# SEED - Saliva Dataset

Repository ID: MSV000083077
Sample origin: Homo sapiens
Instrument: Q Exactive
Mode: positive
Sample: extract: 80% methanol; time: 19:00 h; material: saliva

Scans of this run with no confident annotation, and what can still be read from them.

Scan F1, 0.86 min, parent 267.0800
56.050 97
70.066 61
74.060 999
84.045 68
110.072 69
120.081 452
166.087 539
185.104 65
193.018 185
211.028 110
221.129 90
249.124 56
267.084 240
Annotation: Ranked ion formulas (unconfirmed): C12H15N2O3S+ (score 0.75, explains 66%). The first would be C12H14N2O3S as [M+H]+. If C12H15N2O3S+: fragment formulas: 166.087 C9H12NO2+, 120.081 C8H10N+, 84.045 C4H6NO+, 74.060 C3H8NO+, 70.066 C4H8N+, 56.050 C3H6N+.

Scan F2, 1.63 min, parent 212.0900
70.066 114 C4H8N+
76.065 55
81.944 60
124.039 999 C6H6NO2+ (C2H9NaO2 lost)
137.060 79 C8H9O2+ (H6NNaO2 lost)
193.133 234
Annotation: Ion C8H15NNaO4+, likely [M+Na]+ of C8H15NO4; structure open. This scan alone may not settle the call.
Possible structures for C8H15NO4 [M+Na]+ (probability): N-Lactoyl-valine (N-Lac-Val), CC(O)C(=O)NC(C(=O)O)C(C)C: 0.35 | other: 0.65

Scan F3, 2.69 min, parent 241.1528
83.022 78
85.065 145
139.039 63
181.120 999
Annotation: Low-mass fragments fit 139.039 C7H7O3+, 85.065 C5H9O+.

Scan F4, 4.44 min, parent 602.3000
66.078 40
81.034 100 C5H5O+
87.044 65 C4H7O2+
91.913 87
95.049 103 C6H7O+
99.044 229 C5H7O2+
113.060 51 C6H9O2+
120.063 42
125.060 83 C7H9O2+
127.075 83 C7H11O2+
141.054 249 C7H9O3+
155.070 999 C8H11O3+
172.000 53
173.081 244 C8H13O4+
175.096 55 C8H15O4+
197.217 50
209.023 48
212.125 49
387.039 51
Annotation: Ion C25H48NO15+, likely [M+NH4]+ of C25H44O15; structure open.

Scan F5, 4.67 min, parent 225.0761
55.018 347 C3H3O+
57.070 238 C4H9+
69.034 505 C4H5O+
71.049 312 C4H7O+
79.055 222 C6H7+
81.034 282 C5H5O+
85.028 229 C4H5O2+
86.928 257
95.049 360 C6H7O+
95.085 323 C7H11+
97.029 397 C5H5O2+
99.044 407 C5H7O2+
105.119 221
107.049 388 C7H7O+
109.028 344 C6H5O2+
109.101 444 C8H13+
123.044 515 C7H7O2+
137.060 895 C8H9O2+ (C3H4O3 lost)
147.044 536 C9H7O2+ (C2H6O3 lost)
175.037 238
193.050 289 C10H9O4+ (CH4O lost)
225.077 999 C11H13O5+ (precursor)
Annotation: Ion formula probably C11H13O5+.
Possible structures for C11H12O5 [M+H]+ (probability): Garjasmin, COC(=O)C1=COC2OCC3(O)C=CC1C23: 0.06 | CC=C1C(=O)OC2CC1C(C(=O)OC)=CO2: 0.04 | other: 0.90

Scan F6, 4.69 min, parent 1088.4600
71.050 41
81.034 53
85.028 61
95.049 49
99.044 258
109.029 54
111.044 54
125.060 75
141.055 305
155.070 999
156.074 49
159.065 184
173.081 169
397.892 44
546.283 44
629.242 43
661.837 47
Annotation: Low-mass fragments fit 155.070 C8H11O3+, 141.055 C7H9O3+, 125.060 C7H9O2+, 111.044 C6H7O2+, 109.029 C6H5O2+, 99.044 C5H7O2+, 85.028 C4H5O2+, 81.034 C5H5O+.

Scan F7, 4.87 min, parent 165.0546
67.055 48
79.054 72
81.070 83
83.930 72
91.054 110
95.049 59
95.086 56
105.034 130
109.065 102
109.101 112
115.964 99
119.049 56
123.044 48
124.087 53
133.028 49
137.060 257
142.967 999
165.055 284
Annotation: The ion is C9H9O3+. Much of the strong signal is not assigned to this ion.

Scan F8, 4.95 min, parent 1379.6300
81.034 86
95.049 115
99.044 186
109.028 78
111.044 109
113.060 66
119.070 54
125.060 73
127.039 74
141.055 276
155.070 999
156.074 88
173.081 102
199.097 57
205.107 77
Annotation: Low-mass fragments fit 155.070 C8H11O3+, 141.055 C7H9O3+, 127.039 C6H7O3+, 125.060 C7H9O2+, 119.070 C5H11O3+, 113.060 C6H9O2+, 111.044 C6H7O2+, 109.028 C6H5O2+, 99.044 C5H7O2+, 95.049 C6H7O+, 81.034 C5H5O+.

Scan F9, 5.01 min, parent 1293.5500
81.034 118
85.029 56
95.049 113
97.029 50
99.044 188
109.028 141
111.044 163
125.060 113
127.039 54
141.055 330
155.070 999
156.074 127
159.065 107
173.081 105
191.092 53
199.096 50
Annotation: Low-mass fragments fit 155.070 C8H11O3+, 125.060 C7H9O2+, 111.044 C6H7O2+, 109.028 C6H5O2+, 99.044 C5H7O2+, 95.049 C6H7O+, 85.029 C4H5O2+, 81.034 C5H5O+.

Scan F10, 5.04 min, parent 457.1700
59.050 145 C3H7O+
69.034 77 C4H5O+
71.050 274 C4H7O+
79.055 76 C6H7+
81.034 741 C5H5O+
85.029 85 C4H5O2+
85.065 104 C5H9O+
91.913 132
95.049 250 C6H7O+
97.029 277 C5H5O2+
99.044 271 C5H7O2+
109.029 999 C6H5O2+
111.044 604 C6H7O2+
113.060 493 C6H9O2+
125.060 102 C7H9O2+
127.039 104 C6H7O3+
133.065 85 C9H9O+
139.040 79 C7H7O3+
141.055 433 C7H9O3+
155.070 663 C8H11O3+
173.081 89 C8H13O4+
395.180 72
Annotation: Ion formula probably C21H29O11+.

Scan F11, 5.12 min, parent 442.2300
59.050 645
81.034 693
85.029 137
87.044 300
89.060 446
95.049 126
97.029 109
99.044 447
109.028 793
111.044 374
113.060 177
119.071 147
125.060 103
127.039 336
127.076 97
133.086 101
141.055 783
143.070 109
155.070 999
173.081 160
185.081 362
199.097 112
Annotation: Low-mass fragments fit 155.070 C8H11O3+, 133.086 C6H13O3+, 127.076 C7H11O2+, 127.039 C6H7O3+, 119.071 C5H11O3+, 113.060 C6H9O2+, 111.044 C6H7O2+, 99.044 C5H7O2+, 97.029 C5H5O2+, 95.049 C6H7O+, 89.060 C4H9O2+, 87.044 C4H7O2+, 85.029 C4H5O2+, 81.034 C5H5O+, 59.050 C3H7O+.

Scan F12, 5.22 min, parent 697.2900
69.034 78 C4H5O+
71.050 112 C4H7O+
75.044 74 C3H7O2+
81.034 514 C5H5O+
85.029 140 C4H5O2+
87.044 71 C4H7O2+
91.911 232
95.049 246 C6H7O+
97.029 150 C5H5O2+
97.065 228 C6H9O+
99.044 524 C5H7O2+
109.029 349 C6H5O2+
111.044 330 C6H7O2+
113.060 293 C6H9O2+
125.060 276 C7H9O2+
127.039 109 C6H7O3+
127.076 91 C7H11O2+
139.039 150 C7H7O3+
141.055 798 C7H9O3+
155.071 999 C8H11O3+
159.066 100 C7H11O4+
173.081 141 C8H13O4+
Annotation: Ion formula probably C30H49O18+.

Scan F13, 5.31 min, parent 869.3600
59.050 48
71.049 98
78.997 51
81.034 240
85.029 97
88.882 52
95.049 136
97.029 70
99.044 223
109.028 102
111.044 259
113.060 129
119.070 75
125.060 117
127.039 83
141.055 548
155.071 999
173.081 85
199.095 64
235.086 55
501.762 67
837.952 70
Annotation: Low-mass fragments fit 155.071 C8H11O3+, 141.055 C7H9O3+, 127.039 C6H7O3+, 125.060 C7H9O2+, 119.070 C5H11O3+, 113.060 C6H9O2+, 111.044 C6H7O2+, 99.044 C5H7O2+, 97.029 C5H5O2+, 95.049 C6H7O+, 85.029 C4H5O2+, 81.034 C5H5O+, 71.049 C4H7O+.

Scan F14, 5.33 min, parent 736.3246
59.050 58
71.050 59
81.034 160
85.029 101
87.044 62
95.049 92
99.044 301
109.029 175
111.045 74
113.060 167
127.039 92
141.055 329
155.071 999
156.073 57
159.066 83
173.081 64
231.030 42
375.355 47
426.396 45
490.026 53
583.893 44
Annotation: Low-mass fragments fit 155.071 C8H11O3+, 141.055 C7H9O3+, 127.039 C6H7O3+, 113.060 C6H9O2+, 111.045 C6H7O2+, 109.029 C6H5O2+, 99.044 C5H7O2+, 87.044 C4H7O2+, 85.029 C4H5O2+, 81.034 C5H5O+, 71.050 C4H7O+, 59.050 C3H7O+.

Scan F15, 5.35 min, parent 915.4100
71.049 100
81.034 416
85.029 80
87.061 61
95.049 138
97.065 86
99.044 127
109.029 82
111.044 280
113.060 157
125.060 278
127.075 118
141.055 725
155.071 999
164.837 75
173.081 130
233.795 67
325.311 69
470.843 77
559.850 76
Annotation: Low-mass fragments fit 155.071 C8H11O3+, 125.060 C7H9O2+, 113.060 C6H9O2+, 111.044 C6H7O2+, 109.029 C6H5O2+, 99.044 C5H7O2+, 97.065 C6H9O+, 95.049 C6H7O+, 85.029 C4H5O2+, 81.034 C5H5O+, 71.049 C4H7O+.

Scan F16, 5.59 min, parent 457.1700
59.050 331 C3H7O+
69.034 138 C4H5O+
71.049 293 C4H7O+
81.034 779 C5H5O+
85.029 89 C4H5O2+
85.065 72 C5H9O+
87.044 227 C4H7O2+
95.049 270 C6H7O+
97.029 235 C5H5O2+
99.044 507 C5H7O2+
109.029 999 C6H5O2+
111.044 569 C6H7O2+
113.060 484 C6H9O2+
125.060 196 C7H9O2+
127.039 279 C6H7O3+
137.060 103 C8H9O2+
141.055 560 C7H9O3+
155.071 595 C8H11O3+
159.065 70 C7H11O4+
173.081 220 C8H13O4+
199.096 114 C10H15O4+
217.105 68
Annotation: Ion formula probably C21H29O11+.

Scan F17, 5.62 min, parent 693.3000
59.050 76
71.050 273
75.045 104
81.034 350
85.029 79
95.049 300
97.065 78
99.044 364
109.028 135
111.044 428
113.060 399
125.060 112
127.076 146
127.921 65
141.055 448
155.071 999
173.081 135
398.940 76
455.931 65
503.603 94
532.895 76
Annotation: Low-mass fragments fit 155.071 C8H11O3+, 141.055 C7H9O3+, 127.076 C7H11O2+, 125.060 C7H9O2+, 113.060 C6H9O2+, 111.044 C6H7O2+, 99.044 C5H7O2+, 97.065 C6H9O+, 95.049 C6H7O+, 85.029 C4H5O2+, 81.034 C5H5O+, 75.045 C3H7O2+, 71.050 C4H7O+, 59.050 C3H7O+. Ranked ion formulas (unconfirmed): C31H49O17+ (score 0.32, explains 88%).

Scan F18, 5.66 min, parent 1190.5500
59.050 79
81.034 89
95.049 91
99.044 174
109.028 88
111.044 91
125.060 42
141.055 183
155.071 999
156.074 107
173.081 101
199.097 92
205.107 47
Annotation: Low-mass fragments fit 155.071 C8H11O3+, 111.044 C6H7O2+, 99.044 C5H7O2+, 95.049 C6H7O+, 81.034 C5H5O+, 59.050 C3H7O+.

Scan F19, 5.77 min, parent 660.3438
57.006 47
59.050 129 C3H7O+
71.876 59
73.066 61 C4H9O+
81.034 300 C5H5O+
87.044 80 C4H7O2+
95.049 140 C6H7O+
99.044 274 C5H7O2+
109.029 311 C6H5O2+
111.044 145 C6H7O2+
113.060 260 C6H9O2+
119.071 85 C5H11O3+
141.055 347 C7H9O3+
155.071 999 C8H11O3+
173.081 131 C8H13O4+
199.096 135 C10H15O4+
200.994 74
361.097 70 C11H21O13+
524.490 68
Annotation: Ion formula probably C28H54NO16+.

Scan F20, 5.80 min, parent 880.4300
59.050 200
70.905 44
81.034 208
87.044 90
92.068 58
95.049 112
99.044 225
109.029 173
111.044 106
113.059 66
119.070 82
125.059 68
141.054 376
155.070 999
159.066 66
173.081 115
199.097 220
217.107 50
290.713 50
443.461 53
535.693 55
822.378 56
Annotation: Low-mass fragments fit 119.070 C5H11O3+, 111.044 C6H7O2+, 109.029 C6H5O2+, 99.044 C5H7O2+, 95.049 C6H7O+, 87.044 C4H7O2+, 81.034 C5H5O+, 59.050 C3H7O+.

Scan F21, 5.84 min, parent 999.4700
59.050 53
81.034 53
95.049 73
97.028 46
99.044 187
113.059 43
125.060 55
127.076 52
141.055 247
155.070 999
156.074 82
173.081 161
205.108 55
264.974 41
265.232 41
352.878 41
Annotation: Low-mass fragments fit 155.070 C8H11O3+, 141.055 C7H9O3+, 127.076 C7H11O2+, 99.044 C5H7O2+, 95.049 C6H7O+, 81.034 C5H5O+, 59.050 C3H7O+.

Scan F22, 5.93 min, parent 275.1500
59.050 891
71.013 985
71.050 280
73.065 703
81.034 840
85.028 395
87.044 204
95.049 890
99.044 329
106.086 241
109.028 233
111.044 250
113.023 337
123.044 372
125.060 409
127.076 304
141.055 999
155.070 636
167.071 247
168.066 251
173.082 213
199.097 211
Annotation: Low-mass fragments fit 155.070 C8H11O3+, 127.076 C7H11O2+, 113.023 C5H5O3+, 111.044 C6H7O2+, 99.044 C5H7O2+, 95.049 C6H7O+, 87.044 C4H7O2+, 85.028 C4H5O2+, 81.034 C5H5O+, 73.065 C4H9O+, 71.050 C4H7O+, 71.013 C3H3O2+, 59.050 C3H7O+.
